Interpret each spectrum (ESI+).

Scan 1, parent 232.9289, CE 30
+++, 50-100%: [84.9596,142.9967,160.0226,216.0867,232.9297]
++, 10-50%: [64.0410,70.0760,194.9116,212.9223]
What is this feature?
Likely inorganic or metal-containing ion. A better scan would help confirm this. (p = 0.78) The spectrum may be mixed. tR 635 s.

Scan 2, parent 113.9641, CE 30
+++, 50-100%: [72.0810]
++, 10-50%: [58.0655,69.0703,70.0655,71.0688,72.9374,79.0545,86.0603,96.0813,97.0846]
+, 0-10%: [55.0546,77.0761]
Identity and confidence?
Not annotated. The spectrum may be mixed. tR 635 s.

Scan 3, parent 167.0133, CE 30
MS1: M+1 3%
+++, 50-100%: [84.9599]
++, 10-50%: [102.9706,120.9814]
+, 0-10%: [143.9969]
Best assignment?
Likely inorganic or metal-containing ion. (p = 0.80). tR 635 s.

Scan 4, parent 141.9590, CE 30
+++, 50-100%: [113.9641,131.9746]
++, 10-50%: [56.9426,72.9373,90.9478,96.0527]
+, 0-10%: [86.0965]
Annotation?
Likely inorganic or metal-containing ion. (p = 0.80). tR 636 s.

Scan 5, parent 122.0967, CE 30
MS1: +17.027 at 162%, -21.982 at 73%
+++, 50-100%: [122.0968 [C8H12N+ (precursor)]]
+, 0-10%: [79.0544 [C6H7+ (C2H5N lost)],94.0649 [C6H8N+ (C2H4 lost)],102.1240]
Best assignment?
Ion C8H12N+, likely [M+H]+ of C8H11N; structure open. (p = 0.71). tR 636 s.
Possible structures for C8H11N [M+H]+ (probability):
4-ethylaniline, CCc1ccc(N)cc1 (24%)
other (76%)

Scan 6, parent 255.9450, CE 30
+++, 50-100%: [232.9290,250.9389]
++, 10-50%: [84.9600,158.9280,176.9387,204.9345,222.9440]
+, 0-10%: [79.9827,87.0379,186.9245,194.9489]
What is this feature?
Likely inorganic or metal-containing ion. (p = 0.80). tR 637 s.

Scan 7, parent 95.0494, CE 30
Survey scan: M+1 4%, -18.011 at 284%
+++, 50-100%: [95.0494 [C6H7O+ (precursor)]]
+, 0-10%: [53.0390 [C4H5+ (C2H2O lost)],67.0545 [C5H7+ (CO lost)]]
Annotation?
Ion C6H7O+, likely [M+H]+ of C6H6O; structure open. (p = 0.86). tR 637 s.
Possible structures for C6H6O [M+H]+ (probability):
Phenol, Oc1ccccc1 (41%)
bicyclo[2.2.0]hex-5-en-2-one, O=C1CC2C=CC12 (4%)
other (55%)

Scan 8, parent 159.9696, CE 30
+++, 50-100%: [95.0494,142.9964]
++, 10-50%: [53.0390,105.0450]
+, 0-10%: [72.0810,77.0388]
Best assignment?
Not annotated. The spectrum may be mixed. tR 637 s.

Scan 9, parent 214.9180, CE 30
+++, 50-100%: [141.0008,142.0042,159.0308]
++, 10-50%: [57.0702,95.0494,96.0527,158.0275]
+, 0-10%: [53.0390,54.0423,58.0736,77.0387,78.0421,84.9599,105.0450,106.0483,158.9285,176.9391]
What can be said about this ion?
Unknown. The spectrum may be mixed. tR 637 s.

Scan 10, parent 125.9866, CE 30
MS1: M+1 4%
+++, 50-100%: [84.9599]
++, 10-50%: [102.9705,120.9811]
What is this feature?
Probably not a sample metabolite as such: calcium adduct ion, CaC3H4NO2+. (p = 0.65). tR 637 s.

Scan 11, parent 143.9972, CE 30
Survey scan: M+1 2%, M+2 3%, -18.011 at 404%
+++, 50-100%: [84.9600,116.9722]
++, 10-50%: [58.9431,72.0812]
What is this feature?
Likely inorganic or metal-containing ion. (p = 0.65). tR 638 s.

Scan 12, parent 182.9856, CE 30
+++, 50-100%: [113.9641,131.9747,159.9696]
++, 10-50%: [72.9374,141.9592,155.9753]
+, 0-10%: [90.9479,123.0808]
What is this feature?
Likely inorganic or metal-containing ion. (p = 0.80). tR 638 s.

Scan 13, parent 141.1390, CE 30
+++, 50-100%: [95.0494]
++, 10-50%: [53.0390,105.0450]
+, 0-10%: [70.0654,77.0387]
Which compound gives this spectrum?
Ion C8H17N2+, likely [M+H]+ of C8H16N2; structure open. Some main peaks are unassigned, so the spectrum may be mixed. The spectrum may be mixed. tR 638 s.

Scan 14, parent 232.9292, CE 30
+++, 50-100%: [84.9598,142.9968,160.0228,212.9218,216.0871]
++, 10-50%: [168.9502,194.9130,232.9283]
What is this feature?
Likely inorganic or metal-containing ion. A better scan would help confirm this. (p = 0.78) The spectrum may be mixed. tR 638 s.

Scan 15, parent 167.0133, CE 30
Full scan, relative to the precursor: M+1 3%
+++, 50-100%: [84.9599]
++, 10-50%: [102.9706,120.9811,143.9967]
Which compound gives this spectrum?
Likely inorganic or metal-containing ion. (p = 0.80). tR 639 s.

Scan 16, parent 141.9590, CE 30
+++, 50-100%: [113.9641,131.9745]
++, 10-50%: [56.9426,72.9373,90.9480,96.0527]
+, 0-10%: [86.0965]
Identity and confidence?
Likely inorganic or metal-containing ion. (p = 0.80). tR 639 s.

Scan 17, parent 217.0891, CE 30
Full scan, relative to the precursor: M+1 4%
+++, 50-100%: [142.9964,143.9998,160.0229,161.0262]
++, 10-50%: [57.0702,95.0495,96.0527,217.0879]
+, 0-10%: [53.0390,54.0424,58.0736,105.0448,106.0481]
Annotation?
Probably not a sample metabolite as such: magnesium adduct ion, MgC4H16N3O4Na+. (p = 0.55). tR 639 s.

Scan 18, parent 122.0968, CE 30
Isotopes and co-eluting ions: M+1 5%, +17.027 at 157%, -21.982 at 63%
+++, 50-100%: [122.0968 [C8H12N+ (precursor)]]
+, 0-10%: [79.0545 [C6H7+ (C2H5N lost)],94.0661 [C6H8N+ (C2H4 lost)],120.0806]
Which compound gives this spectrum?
Ion C8H12N+, likely [M+H]+ of C8H11N; structure open. (p = 0.79). tR 640 s.
Possible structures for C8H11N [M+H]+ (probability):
4-ethynyl-1-methyl-3,6-dihydro-2H-pyridine, C#CC1=CCN(C)CC1 (12%)
2-Ethylaniline, CCc1ccccc1N (5%)
other (83%)

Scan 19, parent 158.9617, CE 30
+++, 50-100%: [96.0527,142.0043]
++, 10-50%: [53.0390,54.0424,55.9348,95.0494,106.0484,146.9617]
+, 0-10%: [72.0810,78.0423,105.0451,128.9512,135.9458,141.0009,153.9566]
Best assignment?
No confident match or formula. The spectrum may be mixed. tR 640 s.

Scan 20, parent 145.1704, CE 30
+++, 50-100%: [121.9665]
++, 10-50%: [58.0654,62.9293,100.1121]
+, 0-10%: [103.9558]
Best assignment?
Best ion formula, uncertain: C8H21N2+. Some main peaks are unassigned, so the spectrum may be mixed. The spectrum may be mixed. tR 640 s.

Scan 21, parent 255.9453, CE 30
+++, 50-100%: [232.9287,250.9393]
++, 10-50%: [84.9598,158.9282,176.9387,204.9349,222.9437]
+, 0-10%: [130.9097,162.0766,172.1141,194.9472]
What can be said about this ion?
Likely inorganic or metal-containing ion. (p = 0.80). tR 640 s.

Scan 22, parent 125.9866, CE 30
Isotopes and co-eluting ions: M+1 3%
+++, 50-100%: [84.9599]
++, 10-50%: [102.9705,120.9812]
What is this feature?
Probably not a sample metabolite as such: calcium adduct ion, CaC3H4NO2+. (p = 0.65). tR 641 s.

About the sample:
Sample origin: Homo sapiens
Instrument: Thermo Q Exactive Plus Orbitrap
Sample metadata: time: time point 20; material: jejunum lumen supernatant; method: HILIC, positive mode; factor: Time point 20
Study: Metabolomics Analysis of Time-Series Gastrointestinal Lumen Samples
